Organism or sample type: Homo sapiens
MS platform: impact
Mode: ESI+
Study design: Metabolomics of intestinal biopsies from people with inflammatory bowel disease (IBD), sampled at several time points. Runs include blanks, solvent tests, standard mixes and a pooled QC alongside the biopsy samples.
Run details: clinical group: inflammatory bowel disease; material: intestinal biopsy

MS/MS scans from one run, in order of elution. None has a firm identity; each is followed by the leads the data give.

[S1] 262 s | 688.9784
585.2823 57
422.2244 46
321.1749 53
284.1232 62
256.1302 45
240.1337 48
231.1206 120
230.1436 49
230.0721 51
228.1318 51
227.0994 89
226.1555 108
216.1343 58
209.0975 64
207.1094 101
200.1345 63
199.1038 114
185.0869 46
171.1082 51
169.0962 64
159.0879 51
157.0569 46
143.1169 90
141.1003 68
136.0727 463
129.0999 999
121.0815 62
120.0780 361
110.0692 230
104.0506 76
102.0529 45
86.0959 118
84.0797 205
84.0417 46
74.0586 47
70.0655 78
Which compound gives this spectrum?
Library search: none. No formula scored well. By mass alone: 86.0959 C5H12N+, 84.0797 C5H10N+, 70.0655 C4H8N+. Possible markers: 84.0797 (lysine or pipecolate immonium).

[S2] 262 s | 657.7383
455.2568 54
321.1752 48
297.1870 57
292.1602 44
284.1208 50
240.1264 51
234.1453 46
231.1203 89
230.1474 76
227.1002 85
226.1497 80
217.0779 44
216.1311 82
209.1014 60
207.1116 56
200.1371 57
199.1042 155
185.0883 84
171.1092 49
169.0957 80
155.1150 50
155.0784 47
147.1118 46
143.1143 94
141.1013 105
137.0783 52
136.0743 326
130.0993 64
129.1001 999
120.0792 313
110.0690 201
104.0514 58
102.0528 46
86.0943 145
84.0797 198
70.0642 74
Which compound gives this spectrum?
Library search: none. No formula scored well. By mass alone: 86.0943 C5H12N+, 84.0797 C5H10N+, 70.0642 C4H8N+. Possible markers: 84.0797 (lysine or pipecolate immonium).

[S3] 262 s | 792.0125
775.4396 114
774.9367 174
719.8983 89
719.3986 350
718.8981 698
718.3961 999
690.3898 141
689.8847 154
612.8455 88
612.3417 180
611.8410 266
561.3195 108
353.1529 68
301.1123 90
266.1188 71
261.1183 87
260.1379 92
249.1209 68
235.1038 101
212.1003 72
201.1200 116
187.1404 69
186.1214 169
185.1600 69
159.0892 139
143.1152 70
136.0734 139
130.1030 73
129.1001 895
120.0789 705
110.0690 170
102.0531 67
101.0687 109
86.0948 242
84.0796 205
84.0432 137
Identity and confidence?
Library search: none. No formula scored well. By mass alone: 102.0531 C4H8NO2+, 86.0948 C5H12N+, 84.0796 C5H10N+. Possible markers: 86.0948 (leucine or isoleucine immonium), 84.0796 (lysine or pipecolate immonium).

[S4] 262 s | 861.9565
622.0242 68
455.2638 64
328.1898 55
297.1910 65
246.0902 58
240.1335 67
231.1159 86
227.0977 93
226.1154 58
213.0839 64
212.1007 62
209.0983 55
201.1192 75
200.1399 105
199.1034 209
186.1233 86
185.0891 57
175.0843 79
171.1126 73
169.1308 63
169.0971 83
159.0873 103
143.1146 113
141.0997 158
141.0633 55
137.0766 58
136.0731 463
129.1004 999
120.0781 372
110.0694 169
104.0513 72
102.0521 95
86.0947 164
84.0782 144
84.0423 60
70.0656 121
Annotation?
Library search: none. No formula scored well. By mass alone: 86.0947 C5H12N+, 70.0656 C4H8N+. Possible markers: 86.0947 (leucine or isoleucine immonium).

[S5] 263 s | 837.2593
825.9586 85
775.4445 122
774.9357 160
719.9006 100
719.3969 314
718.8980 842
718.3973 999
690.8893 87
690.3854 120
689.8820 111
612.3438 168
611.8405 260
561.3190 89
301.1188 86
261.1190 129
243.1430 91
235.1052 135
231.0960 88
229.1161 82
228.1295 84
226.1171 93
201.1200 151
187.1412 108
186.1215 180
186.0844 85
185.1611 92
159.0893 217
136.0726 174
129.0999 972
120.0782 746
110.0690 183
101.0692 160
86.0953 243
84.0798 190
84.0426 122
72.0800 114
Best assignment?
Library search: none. No formula scored well. By mass alone: 101.0692 C4H9N2O+, 86.0953 C5H12N+, 84.0798 C5H10N+, 72.0800 C4H10N+. Possible markers: 86.0953 (leucine or isoleucine immonium), 84.0798 (lysine or pipecolate immonium).

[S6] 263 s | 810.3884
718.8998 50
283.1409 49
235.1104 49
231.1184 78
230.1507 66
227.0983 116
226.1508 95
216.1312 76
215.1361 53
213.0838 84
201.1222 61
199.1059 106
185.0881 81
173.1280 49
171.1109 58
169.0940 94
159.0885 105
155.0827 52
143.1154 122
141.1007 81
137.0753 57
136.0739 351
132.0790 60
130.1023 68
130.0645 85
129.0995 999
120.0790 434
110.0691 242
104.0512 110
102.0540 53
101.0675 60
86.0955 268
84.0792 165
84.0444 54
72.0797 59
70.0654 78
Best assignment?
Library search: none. No formula scored well. By mass alone: 102.0540 C4H8NO2+, 86.0955 C5H12N+, 84.0792 C5H10N+, 72.0797 C4H10N+, 70.0654 C4H8N+. Possible markers: 86.0955 (leucine or isoleucine immonium), 84.0792 (lysine or pipecolate immonium).

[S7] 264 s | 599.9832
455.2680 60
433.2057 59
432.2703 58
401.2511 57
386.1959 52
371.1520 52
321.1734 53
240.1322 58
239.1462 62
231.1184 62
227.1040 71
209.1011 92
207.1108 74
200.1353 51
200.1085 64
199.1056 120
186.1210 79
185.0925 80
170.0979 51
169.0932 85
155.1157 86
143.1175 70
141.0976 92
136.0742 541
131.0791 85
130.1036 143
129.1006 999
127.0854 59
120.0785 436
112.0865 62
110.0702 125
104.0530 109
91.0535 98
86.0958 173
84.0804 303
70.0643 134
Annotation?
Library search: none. No formula scored well. By mass alone: 86.0958 C5H12N+, 84.0804 C5H10N+, 70.0643 C4H8N+. Possible markers: 86.0958 (leucine or isoleucine immonium), 84.0804 (lysine or pipecolate immonium).

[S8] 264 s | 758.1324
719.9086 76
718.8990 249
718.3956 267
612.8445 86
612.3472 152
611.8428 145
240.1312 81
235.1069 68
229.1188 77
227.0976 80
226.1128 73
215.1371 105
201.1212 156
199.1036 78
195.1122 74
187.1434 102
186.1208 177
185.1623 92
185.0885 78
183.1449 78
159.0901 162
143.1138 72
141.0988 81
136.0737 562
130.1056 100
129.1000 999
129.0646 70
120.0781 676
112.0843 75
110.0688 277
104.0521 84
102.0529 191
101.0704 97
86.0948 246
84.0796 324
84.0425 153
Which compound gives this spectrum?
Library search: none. No formula scored well. By mass alone: 102.0529 C4H8NO2+, 101.0704 C4H9N2O+, 86.0948 C5H12N+, 84.0796 C5H10N+. Possible markers: 86.0948 (leucine or isoleucine immonium), 84.0796 (lysine or pipecolate immonium).

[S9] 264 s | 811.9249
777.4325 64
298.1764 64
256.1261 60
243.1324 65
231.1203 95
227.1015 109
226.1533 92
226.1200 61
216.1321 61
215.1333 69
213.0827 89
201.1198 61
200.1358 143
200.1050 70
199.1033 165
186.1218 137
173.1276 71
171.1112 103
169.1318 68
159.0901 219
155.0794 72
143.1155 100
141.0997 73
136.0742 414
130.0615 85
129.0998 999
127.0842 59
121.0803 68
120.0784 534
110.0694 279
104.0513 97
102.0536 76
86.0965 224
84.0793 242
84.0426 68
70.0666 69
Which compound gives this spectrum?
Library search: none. No formula scored well. By mass alone: 102.0536 C4H8NO2+, 86.0965 C5H12N+, 84.0793 C5H10N+, 70.0666 C4H8N+. Possible markers: 86.0965 (leucine or isoleucine immonium), 84.0793 (lysine or pipecolate immonium).

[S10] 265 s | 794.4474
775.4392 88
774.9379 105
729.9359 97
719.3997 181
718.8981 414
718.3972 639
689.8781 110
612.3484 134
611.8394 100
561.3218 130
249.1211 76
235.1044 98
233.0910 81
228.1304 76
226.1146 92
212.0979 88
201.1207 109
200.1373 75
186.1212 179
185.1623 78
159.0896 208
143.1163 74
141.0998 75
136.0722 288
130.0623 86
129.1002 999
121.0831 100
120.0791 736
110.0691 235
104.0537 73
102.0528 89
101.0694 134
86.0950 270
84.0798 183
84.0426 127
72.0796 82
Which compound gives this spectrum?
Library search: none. No formula scored well. By mass alone: 101.0694 C4H9N2O+, 86.0950 C5H12N+, 84.0798 C5H10N+, 72.0796 C4H10N+. Possible markers: 86.0950 (leucine or isoleucine immonium), 84.0798 (lysine or pipecolate immonium).

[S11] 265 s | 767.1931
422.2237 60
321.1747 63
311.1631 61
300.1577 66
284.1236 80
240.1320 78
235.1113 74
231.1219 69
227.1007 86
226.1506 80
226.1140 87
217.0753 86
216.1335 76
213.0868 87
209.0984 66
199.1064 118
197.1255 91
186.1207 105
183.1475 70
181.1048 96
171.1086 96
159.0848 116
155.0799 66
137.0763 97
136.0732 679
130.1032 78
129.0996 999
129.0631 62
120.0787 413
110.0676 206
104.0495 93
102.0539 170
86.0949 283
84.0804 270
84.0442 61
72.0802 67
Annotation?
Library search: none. No formula scored well. By mass alone: 102.0539 C4H8NO2+, 86.0949 C5H12N+, 84.0804 C5H10N+, 72.0802 C4H10N+. Possible markers: 86.0949 (leucine or isoleucine immonium), 84.0804 (lysine or pipecolate immonium).

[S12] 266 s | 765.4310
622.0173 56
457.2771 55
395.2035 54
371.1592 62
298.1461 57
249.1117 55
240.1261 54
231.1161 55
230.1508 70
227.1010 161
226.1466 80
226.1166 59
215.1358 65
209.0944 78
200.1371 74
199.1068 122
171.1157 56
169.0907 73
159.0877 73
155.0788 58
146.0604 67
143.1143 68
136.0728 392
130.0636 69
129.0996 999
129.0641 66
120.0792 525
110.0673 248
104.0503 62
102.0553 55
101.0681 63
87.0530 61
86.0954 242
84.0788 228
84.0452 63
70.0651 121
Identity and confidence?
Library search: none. No formula scored well. By mass alone: 102.0553 C4H8NO2+, 86.0954 C5H12N+, 84.0788 C5H10N+, 84.0452 C4H6NO+, 70.0651 C4H8N+. Possible markers: 86.0954 (leucine or isoleucine immonium), 84.0788 (lysine or pipecolate immonium).

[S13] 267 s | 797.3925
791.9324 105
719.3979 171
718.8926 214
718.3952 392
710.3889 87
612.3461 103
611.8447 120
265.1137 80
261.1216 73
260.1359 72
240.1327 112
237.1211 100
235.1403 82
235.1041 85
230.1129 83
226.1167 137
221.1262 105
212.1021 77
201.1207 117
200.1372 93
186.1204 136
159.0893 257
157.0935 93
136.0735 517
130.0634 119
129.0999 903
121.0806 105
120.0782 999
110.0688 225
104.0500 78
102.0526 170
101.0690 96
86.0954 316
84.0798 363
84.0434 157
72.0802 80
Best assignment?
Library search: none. No formula scored well. By mass alone: 101.0690 C4H9N2O+, 86.0954 C5H12N+, 84.0798 C5H10N+, 72.0802 C4H10N+. Possible markers: 86.0954 (leucine or isoleucine immonium), 84.0798 (lysine or pipecolate immonium).

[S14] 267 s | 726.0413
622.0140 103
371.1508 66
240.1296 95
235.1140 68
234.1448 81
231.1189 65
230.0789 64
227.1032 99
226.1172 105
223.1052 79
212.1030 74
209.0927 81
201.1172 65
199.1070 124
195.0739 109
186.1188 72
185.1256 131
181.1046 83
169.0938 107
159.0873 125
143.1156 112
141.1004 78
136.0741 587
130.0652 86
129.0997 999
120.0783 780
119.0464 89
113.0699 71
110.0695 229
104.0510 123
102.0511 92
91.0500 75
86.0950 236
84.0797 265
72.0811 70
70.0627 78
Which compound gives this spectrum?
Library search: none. No formula scored well. By mass alone: 86.0950 C5H12N+, 84.0797 C5H10N+, 72.0811 C4H10N+. Possible markers: 86.0950 (leucine or isoleucine immonium), 84.0797 (lysine or pipecolate immonium).

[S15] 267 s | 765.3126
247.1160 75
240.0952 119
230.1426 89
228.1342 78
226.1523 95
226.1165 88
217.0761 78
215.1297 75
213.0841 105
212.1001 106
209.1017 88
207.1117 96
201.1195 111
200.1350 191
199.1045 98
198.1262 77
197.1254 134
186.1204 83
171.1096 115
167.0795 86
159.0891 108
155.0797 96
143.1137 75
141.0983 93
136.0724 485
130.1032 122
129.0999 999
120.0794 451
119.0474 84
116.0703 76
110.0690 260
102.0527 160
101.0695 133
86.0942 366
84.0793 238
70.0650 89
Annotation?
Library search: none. No formula scored well. By mass alone: 116.0703 C5H10NO2+, 101.0695 C4H9N2O+, 84.0793 C5H10N+, 70.0650 C4H8N+. Possible markers: 84.0793 (lysine or pipecolate immonium).

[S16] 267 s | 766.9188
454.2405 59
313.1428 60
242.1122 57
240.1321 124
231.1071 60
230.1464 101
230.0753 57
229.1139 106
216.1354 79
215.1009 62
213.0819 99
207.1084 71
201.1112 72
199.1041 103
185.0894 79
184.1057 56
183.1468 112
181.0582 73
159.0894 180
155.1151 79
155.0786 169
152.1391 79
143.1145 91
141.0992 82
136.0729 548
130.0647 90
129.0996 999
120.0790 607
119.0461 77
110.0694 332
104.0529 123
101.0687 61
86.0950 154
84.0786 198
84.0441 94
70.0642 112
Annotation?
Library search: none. No formula scored well. By mass alone: 86.0950 C5H12N+, 70.0642 C4H8N+. Possible markers: 86.0950 (leucine or isoleucine immonium).
